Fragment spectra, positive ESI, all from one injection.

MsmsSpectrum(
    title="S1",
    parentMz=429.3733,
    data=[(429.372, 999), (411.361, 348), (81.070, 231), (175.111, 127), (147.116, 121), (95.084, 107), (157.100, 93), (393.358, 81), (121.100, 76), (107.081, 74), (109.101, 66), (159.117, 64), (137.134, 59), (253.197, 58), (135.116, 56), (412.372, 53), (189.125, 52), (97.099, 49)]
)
Tentatively CCC(CCC(C)C1CCC2C3C(=O)C=C4CC(O)CCC4(C)C3CCC12C)C(C)C or a related isomer (C29H48O2, [M+H]+). Confidence 0.51. RT 9.2 min.
Assigned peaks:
- 81.070: C6H9+
- 95.084: C7H11+
- 97.099: C7H13+
- 109.101: C8H13+
- 121.100: C9H13+
- 135.116: C10H15+
- 147.116: C11H15+
- 157.100: C12H13+
- 159.117: C12H15+
- 175.111: C12H15O+
- 189.125: C13H17O+
- 411.361: C29H47O+ (loss of H2O)
- 429.372: precursor
Structure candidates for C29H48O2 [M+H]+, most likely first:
- CCC(CCC(C)C1CCC2C3C(=O)C=C4CC(O)CCC4(C)C3CCC12C)C(C)C, p=0.35
- CCC(CCC(C)C1CCC2C3C(C=O)=C4CC(O)CCC4(C)C3CCC12C)C(C)C, p=0.07
- Stigmastane-3,6-dione, CCC(CCC(C)C1CCC2C3CC(=O)C4CC(=O)CCC4(C)C3CCC12C)C(C)C, p=0.05
- none of these, p=0.53

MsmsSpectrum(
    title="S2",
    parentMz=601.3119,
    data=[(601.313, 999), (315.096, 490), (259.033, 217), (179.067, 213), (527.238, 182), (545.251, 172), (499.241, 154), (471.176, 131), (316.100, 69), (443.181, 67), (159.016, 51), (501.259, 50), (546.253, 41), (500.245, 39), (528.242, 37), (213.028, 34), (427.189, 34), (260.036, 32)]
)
Likely formula C28H51O10P ([M+Na]+, ion C28H51NaO10P+). Confidence 0.85. RT 8.0 min.
Assigned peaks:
- 159.016: C4H9NaO3P+
- 471.176: C20H33NaO9P+ (loss of C8H18O)
- 527.238: C24H41NaO9P+ (loss of C4H10O)

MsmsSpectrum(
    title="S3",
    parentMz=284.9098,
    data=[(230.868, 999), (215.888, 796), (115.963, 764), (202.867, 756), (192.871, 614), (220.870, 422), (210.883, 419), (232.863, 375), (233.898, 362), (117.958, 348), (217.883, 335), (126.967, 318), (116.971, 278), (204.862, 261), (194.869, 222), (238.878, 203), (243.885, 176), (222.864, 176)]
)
Reads as inorganic or metal-containing ion. Confidence 0.80. RT 10.5 min.

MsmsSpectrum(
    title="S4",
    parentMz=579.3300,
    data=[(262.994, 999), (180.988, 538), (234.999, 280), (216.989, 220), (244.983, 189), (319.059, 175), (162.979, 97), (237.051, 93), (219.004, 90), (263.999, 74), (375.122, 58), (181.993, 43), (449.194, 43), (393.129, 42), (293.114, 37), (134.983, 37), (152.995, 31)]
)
Tentative composition C28H52O10P+. This scan alone may not settle the call. RT 8.0 min.

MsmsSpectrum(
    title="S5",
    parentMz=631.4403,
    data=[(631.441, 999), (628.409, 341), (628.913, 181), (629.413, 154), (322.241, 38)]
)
Tentative composition C32H64NaO10+. RT 8.1 min.

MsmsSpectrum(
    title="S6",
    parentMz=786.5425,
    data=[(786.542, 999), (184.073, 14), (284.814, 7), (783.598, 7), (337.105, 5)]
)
Tentative composition C44H78NNaO7P+. Another ion of the same compound would help confirm this. RT 9.4 min.

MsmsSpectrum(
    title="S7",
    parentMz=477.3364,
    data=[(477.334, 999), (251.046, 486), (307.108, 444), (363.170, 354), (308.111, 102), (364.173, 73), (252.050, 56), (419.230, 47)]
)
Ion formula C30H46NaO3+; adduct and structure open. Another ion of the same compound would help confirm this. RT 7.8 min.

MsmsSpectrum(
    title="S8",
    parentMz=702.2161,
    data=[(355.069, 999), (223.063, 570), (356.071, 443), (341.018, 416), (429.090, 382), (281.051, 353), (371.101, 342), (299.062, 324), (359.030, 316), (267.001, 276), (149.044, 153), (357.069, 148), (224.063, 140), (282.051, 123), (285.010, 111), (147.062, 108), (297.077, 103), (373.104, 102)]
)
Ranked ion formulas (unconfirmed): C30H41NO16P+, score 0.09. RT 9.3 min.

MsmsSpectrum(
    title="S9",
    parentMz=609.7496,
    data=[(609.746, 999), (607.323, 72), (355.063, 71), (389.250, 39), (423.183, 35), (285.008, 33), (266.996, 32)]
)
Reads as siloxane background ion. This scan alone may not settle the call. Confidence 0.93. RT 10.3 min.

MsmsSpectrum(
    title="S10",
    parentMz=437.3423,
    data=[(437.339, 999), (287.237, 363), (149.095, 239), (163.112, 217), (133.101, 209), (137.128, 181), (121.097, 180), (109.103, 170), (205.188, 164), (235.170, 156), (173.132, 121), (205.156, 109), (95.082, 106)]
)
Tentative composition C30H45O2+. Confidence 0.78. RT 8.7 min.
Assigned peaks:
- 133.101: C10H13+
- 149.095: C10H13O+
- 173.132: C13H17+
- 205.156: C14H21O+
- 235.170: C15H23O2+
- 287.237: C20H31O+ (loss of C10H14O)
- 437.339: precursor
Structure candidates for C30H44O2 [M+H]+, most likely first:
- C=C(C)C=CCC(C)C1CCC2(C)C3=CC(=O)C4C(C)(C)C(=O)CCC4(C)C3CCC12C, p=0.06
- CC1(C=O)CCC2(C)CCC3(C)C(=C2C1)C=CC1C2(C)CCC(=O)C(C)(C)C2CCC13C, p=0.04
- none of these, p=0.90

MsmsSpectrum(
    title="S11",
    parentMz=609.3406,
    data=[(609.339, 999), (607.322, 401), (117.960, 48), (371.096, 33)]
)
Tentative composition C34H50NaO8+. This scan alone may not settle the call. RT 10.2 min.

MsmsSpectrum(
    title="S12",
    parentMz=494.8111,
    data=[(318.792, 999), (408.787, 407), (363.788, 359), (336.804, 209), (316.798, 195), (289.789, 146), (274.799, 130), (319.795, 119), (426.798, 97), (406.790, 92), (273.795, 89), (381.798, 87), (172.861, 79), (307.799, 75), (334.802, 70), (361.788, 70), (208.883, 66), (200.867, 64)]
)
Reads as inorganic or metal-containing ion. Confidence 0.80. RT 10.5 min.

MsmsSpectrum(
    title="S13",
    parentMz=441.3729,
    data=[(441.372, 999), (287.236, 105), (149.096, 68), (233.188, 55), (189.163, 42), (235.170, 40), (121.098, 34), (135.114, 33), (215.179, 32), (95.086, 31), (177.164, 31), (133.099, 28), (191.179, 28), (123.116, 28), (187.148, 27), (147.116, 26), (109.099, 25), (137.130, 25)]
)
Ion formula C30H49O2+; adduct and structure open. This scan alone may not settle the call. Confidence 0.94. RT 8.7 min.
Assigned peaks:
- 95.086: C7H11+
- 109.099: C8H13+
- 121.098: C9H13+
- 123.116: C9H15+
- 133.099: C10H13+
- 135.114: C10H15+
- 137.130: C10H17+
- 147.116: C11H15+
- 149.096: C10H13O+
- 177.164: C13H21+
- 187.148: C14H19+
- 189.163: C14H21+
- 191.179: C14H23+
- 215.179: C16H23+
- 233.188: C16H25O+
- 287.236: C20H31O+ (loss of C10H18O)
- 441.372: precursor
Structure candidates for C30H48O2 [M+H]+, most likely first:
- 11-oxo-alpha-amyrin, CC1CCC2(C)CCC3(C)C(=CC(=O)C4C5(C)CCC(O)C(C)(C)C5CCC43C)C2C1C, p=0.30
- 11-oxo-beta-amyrin, CC1(C)CCC2(C)CCC3(C)C(=CC(=O)C4C5(C)CCC(O)C(C)(C)C5CCC43C)C2C1, p=0.09
- none of these, p=0.61

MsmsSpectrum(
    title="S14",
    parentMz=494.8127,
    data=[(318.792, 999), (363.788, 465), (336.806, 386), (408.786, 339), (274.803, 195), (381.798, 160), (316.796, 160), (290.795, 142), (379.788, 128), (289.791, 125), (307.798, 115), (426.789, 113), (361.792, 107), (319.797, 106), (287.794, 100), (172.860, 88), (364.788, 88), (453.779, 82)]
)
Reads as inorganic or metal-containing ion. Confidence 0.80. RT 9.9 min.

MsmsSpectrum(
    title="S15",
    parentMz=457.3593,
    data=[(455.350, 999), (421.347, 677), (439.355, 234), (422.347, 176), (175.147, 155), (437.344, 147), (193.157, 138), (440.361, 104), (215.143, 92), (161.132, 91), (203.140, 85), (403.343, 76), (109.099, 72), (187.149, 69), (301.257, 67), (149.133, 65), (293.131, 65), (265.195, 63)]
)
Tentative composition C30H47O3+. What was isolated is the M+2 isotope of that ion. RT 7.8 min.

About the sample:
Organism or sample type: Homo sapiens
Acquired on: maXis
Study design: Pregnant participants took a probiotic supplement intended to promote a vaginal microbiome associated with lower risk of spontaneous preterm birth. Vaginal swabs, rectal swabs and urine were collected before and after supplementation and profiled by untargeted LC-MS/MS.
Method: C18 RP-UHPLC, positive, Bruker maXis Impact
Clinical group: pregnant
Treatment: after probiotic supplement
Material: vaginal swab
Data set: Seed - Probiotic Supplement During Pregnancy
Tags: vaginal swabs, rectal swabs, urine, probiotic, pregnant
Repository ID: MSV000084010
